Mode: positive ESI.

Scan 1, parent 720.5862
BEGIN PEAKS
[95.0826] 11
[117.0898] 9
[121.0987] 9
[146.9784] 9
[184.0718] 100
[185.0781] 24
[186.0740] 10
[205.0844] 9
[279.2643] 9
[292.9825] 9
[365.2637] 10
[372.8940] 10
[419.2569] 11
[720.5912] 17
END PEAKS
Tentative composition C40H83NO7P+. Class: Glycerophospholipids. RT = 610 s

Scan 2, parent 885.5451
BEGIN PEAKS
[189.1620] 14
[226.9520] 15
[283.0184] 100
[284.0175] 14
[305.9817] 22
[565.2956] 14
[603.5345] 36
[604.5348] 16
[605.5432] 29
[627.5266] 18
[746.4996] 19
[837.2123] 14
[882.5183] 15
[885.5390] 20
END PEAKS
Likely the lipid PI 36:2 (C45H83O13P, [M+Na]+). RT = 795 s

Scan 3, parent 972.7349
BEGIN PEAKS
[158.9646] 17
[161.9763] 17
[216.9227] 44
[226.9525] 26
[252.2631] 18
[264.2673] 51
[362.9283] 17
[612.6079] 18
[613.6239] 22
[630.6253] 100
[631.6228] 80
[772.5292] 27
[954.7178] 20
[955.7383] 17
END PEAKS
Tentative composition C54H102NO13+. RT = 789 s

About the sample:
Instrument: maXis
Study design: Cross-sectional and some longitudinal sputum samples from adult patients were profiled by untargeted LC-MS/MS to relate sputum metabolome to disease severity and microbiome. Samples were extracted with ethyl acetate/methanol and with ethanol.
Run type: blank
Method: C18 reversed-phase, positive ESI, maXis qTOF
Title: Cross Sectional CF Sputum Samples
